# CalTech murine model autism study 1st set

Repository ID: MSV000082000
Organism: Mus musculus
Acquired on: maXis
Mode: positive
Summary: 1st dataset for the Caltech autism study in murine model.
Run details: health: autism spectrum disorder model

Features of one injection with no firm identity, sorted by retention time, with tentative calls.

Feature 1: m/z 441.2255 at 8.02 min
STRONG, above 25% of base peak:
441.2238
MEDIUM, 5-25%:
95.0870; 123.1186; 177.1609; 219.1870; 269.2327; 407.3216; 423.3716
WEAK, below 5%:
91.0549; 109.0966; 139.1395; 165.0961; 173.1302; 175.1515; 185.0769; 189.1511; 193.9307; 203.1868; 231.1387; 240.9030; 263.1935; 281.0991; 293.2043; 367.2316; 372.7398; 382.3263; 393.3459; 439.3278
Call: Ion formula probably C24H34NaO6+. Another ion of the same compound would help confirm this.

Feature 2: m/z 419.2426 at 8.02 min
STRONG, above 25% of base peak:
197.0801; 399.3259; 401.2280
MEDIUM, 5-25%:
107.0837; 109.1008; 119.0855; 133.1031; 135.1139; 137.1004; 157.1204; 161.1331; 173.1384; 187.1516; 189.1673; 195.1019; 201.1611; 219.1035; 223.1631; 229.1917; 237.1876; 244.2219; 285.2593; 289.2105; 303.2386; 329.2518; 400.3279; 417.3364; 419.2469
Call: Ion formula probably C24H35O6+. Much of the strong signal is not assigned to this ion.

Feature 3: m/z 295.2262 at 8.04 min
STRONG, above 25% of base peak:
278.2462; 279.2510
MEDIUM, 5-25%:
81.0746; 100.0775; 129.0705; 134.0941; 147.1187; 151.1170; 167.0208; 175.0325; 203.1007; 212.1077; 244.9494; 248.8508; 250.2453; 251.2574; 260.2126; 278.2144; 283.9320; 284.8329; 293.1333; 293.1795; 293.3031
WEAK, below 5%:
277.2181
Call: Ion formula probably C18H31O3+. Much of the strong signal is not assigned to this ion.

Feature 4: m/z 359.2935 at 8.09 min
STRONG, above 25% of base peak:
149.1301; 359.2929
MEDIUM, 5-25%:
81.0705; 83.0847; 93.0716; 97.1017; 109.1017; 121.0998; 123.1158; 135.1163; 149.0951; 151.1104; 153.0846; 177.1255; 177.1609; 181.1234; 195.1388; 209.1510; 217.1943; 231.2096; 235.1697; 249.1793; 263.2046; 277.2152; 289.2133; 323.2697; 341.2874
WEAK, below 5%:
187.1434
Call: Ion formula C24H39O2+; adduct and structure open.

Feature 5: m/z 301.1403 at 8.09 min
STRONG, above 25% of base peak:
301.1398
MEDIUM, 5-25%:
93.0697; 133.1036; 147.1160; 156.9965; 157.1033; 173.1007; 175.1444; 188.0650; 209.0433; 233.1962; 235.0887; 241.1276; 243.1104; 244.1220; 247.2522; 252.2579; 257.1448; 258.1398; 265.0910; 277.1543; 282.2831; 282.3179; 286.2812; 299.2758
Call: Ion formula C16H22NaO4+; adduct and structure open. Another ion of the same compound would help confirm this.

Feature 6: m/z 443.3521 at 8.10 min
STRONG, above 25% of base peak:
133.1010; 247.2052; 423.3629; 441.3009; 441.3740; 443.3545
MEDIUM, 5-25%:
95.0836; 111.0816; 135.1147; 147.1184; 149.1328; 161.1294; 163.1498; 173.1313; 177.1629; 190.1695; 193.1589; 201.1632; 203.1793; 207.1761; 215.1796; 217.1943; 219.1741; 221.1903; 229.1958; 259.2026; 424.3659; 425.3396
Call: Ion formula C29H47O3+; adduct and structure open.

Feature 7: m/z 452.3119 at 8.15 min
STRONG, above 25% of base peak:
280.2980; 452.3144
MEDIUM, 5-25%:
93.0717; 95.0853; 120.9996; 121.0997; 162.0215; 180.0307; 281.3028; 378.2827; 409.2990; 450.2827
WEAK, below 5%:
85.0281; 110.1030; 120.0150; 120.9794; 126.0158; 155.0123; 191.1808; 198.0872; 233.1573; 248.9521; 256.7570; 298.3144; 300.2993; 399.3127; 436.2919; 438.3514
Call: Ion formula probably C22H47NO6P+. This scan alone may not settle the call.

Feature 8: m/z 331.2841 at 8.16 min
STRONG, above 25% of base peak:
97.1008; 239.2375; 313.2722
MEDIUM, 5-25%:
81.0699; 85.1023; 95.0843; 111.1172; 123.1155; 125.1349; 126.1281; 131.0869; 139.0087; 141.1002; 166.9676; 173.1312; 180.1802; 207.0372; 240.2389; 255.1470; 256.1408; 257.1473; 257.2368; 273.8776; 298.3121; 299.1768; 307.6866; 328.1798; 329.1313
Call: C19H39O4+; most likely C19H38O4 as [M+H]+. No structure assigned. Estimated probability 0.83.
Fragment ions: 81.0699 C6H9+ | 97.1008 C7H13+ | 111.1172 C8H15+ | 173.1312 C13H17+ | 239.2375 C16H31O+ (C3H8O3 lost) | 313.2722 C19H37O3+ (H2O lost)

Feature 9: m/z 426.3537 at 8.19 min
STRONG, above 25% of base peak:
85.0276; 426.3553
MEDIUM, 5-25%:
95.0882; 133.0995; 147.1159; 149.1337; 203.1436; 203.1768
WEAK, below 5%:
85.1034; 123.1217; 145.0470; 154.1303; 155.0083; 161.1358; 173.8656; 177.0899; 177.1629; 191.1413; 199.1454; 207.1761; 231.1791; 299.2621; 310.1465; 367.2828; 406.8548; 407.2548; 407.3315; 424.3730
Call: By mass alone: 147.1159 C11H15+, 85.0276 C4H5O2+. Formula: undetermined. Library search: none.

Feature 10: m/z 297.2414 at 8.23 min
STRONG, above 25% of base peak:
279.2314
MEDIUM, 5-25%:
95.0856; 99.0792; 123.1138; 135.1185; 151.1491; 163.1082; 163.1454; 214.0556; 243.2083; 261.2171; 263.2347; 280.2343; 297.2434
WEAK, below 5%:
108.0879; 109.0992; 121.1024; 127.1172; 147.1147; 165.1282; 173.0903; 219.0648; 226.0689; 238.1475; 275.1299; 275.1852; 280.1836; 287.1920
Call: Ion formula C18H33O3+; adduct and structure open. This scan alone may not settle the call. Estimated probability 0.97.
Fragment ions: 95.0856 C7H11+ | 99.0792 C6H11O+ | 279.2314 C18H31O2+ (H2O lost) | 297.2434 precursor

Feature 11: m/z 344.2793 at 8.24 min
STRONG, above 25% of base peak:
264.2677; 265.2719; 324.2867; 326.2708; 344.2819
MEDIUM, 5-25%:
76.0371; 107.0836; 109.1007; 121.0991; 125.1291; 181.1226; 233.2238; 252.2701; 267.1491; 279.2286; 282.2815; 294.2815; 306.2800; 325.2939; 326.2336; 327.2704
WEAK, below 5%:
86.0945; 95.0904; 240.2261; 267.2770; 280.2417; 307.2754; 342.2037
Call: Ion formula C19H38NO4+; adduct and structure open. This scan alone may not settle the call.

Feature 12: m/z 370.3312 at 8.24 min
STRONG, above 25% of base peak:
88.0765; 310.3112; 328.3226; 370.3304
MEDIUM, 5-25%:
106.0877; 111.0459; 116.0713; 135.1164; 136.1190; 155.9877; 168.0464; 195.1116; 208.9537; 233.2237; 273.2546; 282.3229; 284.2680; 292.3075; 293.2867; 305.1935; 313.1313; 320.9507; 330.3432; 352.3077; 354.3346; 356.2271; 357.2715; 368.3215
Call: Ion formula probably C22H44NO3+.

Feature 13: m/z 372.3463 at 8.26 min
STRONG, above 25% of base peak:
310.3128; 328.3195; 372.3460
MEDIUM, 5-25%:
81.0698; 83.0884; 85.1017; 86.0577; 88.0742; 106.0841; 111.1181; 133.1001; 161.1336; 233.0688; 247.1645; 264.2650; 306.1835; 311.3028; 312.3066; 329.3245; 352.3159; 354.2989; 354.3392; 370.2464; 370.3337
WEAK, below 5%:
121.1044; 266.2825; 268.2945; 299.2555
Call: Ion formula C22H46NO3+; adduct and structure open.

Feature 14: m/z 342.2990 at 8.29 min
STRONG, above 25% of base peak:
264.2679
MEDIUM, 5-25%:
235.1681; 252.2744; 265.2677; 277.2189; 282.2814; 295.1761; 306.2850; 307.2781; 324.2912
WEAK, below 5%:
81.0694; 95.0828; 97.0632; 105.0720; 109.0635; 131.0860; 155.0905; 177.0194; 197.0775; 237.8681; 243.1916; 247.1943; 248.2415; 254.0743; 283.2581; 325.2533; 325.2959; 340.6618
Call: Ion formula probably C20H40NO3+. Another ion of the same compound would help confirm this. Estimated probability 0.79.
Fragment ions: 264.2679 C18H34N+ (C2H6O3 lost)

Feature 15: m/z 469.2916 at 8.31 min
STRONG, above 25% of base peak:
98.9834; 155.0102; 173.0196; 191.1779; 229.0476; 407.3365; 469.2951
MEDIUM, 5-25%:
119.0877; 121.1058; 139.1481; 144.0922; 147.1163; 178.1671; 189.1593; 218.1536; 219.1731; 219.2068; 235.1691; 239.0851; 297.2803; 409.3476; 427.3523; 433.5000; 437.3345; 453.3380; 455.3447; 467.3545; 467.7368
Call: By mass alone: 147.1163 C11H15+, 139.1481 C10H19+. Candidate ion formulas, none certain: C22H46O8P+ (47% of fragment height). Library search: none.
